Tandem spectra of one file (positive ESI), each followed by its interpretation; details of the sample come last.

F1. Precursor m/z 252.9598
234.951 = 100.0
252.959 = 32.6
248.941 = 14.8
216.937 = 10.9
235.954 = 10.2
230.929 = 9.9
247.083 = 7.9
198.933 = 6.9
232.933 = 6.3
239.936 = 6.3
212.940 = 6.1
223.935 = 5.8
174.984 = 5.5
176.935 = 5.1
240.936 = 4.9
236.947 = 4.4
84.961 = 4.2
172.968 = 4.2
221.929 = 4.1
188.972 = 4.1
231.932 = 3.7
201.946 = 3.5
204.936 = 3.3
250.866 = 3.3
Reads as inorganic or metal-containing ion. Observed at 3.8 min.

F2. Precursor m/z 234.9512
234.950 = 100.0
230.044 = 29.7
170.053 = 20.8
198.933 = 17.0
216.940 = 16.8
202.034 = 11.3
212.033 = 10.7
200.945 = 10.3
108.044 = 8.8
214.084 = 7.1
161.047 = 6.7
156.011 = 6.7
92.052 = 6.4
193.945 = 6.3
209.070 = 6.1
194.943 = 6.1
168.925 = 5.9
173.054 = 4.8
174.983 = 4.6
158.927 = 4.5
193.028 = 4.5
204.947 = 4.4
Reads as inorganic or metal-containing ion. A better scan would help confirm this. Observed at 3.8 min.

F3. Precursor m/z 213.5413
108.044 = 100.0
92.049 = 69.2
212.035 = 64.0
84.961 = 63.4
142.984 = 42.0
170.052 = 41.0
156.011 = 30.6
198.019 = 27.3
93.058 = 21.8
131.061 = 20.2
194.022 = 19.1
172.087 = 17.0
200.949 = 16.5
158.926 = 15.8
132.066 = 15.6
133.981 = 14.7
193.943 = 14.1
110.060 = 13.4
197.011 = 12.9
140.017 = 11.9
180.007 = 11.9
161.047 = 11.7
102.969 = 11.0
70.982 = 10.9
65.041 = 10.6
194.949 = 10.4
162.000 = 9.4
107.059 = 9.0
No annotation. Observed at 3.8 min.

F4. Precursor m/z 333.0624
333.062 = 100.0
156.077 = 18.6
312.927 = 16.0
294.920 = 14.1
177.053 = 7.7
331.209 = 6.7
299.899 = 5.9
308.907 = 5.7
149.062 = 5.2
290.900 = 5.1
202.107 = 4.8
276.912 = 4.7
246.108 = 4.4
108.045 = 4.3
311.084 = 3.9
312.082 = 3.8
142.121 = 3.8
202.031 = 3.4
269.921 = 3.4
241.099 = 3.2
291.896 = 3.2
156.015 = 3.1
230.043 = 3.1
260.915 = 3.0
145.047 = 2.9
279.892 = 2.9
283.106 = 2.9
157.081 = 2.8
The ion is C12H14N4NaO4S+. This ion alone may not settle the call. Observed at 3.9 min.

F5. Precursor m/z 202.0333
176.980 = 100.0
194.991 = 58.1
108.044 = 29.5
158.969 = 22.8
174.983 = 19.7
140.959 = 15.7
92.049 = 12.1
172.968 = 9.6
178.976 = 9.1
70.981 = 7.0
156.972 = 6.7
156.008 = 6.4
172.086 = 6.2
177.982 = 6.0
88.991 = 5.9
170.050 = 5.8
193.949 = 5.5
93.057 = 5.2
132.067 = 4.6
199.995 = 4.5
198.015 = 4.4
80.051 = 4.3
Reads as inorganic or metal-containing ion. Observed at 3.9 min.

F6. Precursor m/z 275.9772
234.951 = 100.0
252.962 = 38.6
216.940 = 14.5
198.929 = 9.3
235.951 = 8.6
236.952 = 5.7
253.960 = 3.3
Reads as inorganic or metal-containing ion. Observed at 3.9 min.

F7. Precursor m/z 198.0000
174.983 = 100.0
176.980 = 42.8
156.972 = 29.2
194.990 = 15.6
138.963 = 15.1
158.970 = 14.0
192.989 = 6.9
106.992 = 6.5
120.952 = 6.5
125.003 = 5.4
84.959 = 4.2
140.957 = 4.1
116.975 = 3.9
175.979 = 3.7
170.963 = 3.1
Reads as inorganic or metal-containing ion. Observed at 4.0 min.

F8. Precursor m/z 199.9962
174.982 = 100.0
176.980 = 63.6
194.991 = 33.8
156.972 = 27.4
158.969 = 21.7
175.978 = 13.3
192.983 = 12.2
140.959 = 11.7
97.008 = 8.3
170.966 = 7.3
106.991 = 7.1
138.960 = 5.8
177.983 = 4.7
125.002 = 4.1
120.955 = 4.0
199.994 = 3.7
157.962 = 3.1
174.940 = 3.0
Reads as inorganic or metal-containing ion. Observed at 4.1 min.

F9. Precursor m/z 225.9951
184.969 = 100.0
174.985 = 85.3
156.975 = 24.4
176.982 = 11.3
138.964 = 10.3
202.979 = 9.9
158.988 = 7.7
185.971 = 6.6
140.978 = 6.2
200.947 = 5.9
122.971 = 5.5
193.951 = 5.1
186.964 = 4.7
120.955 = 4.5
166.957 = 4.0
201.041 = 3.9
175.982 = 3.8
Reads as inorganic or metal-containing ion. Observed at 4.1 min.

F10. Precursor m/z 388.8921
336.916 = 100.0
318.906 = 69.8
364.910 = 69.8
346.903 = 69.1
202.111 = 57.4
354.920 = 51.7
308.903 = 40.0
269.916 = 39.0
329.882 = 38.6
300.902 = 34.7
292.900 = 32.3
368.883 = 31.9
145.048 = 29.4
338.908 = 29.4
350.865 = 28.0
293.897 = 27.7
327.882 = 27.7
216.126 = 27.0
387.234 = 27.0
Reads as inorganic or metal-containing ion. A better scan would help confirm this. Observed at 4.2 min.

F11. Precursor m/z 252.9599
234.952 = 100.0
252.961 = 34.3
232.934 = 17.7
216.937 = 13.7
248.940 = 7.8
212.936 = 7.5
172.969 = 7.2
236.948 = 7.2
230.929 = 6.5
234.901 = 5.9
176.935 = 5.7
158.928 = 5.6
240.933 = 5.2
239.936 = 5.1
Reads as inorganic or metal-containing ion. Observed at 4.2 min.

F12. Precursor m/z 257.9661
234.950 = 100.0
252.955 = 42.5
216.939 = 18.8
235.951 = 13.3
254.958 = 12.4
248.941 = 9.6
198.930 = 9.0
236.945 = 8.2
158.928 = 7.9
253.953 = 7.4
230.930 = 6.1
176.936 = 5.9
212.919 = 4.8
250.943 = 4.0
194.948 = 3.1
Reads as inorganic or metal-containing ion. Observed at 4.2 min.

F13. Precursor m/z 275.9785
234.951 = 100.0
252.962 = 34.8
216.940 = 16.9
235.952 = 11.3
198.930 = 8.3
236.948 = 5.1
Reads as inorganic or metal-containing ion. Observed at 4.5 min.

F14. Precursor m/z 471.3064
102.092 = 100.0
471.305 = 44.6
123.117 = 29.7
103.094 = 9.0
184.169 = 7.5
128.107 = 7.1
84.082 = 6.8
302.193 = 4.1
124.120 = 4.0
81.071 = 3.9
Ion formula probably C24H43N2O7+. A better scan would help confirm this. Observed at 4.7 min.
Fragment ions: m/z 471.305 C24H43N2O7+ (precursor); m/z 184.169 C11H22NO+; m/z 128.107 C7H14NO+; m/z 123.117 C9H15+; m/z 102.092 C5H12NO+

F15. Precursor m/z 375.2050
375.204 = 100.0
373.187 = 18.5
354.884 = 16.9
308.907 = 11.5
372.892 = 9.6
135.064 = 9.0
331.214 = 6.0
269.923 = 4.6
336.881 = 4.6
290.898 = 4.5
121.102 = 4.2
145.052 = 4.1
The ion is C22H28N2NaO2+. This ion alone may not settle the call. Observed at 4.7 min.

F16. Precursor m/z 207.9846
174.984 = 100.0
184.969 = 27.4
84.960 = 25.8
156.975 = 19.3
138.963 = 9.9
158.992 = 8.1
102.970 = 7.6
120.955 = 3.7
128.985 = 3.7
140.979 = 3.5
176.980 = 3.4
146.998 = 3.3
Reads as inorganic or metal-containing ion. Observed at 4.7 min.

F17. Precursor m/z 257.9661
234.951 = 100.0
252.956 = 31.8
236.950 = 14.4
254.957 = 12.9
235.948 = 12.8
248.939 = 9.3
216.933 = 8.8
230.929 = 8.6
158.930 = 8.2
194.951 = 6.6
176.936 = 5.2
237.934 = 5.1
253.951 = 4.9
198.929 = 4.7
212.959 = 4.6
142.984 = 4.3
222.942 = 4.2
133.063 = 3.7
Reads as inorganic or metal-containing ion. Observed at 4.8 min.

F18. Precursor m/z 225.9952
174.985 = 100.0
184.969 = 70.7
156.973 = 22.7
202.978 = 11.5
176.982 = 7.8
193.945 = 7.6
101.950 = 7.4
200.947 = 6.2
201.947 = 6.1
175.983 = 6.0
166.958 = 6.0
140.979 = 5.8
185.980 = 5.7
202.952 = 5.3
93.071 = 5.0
Reads as inorganic or metal-containing ion. Observed at 4.8 min.

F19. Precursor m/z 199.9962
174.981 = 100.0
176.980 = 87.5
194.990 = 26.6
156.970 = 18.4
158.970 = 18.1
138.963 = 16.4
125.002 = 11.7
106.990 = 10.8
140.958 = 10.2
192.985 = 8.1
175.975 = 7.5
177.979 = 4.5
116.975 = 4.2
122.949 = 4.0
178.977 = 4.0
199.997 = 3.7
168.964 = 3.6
Reads as inorganic or metal-containing ion. Observed at 4.9 min.

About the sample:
Species: Mus musculus
Acquired on: impact
Study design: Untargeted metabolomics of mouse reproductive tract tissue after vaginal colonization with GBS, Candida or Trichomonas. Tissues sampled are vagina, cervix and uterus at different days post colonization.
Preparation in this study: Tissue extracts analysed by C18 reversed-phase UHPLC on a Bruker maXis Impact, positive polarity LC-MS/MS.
Run details: material: vagina; method: C18 RP-UHPLC positive maXis Impact
Tags: SEED Grants, Mouse, Metabolomics, Vaginal Microbiome
Accession: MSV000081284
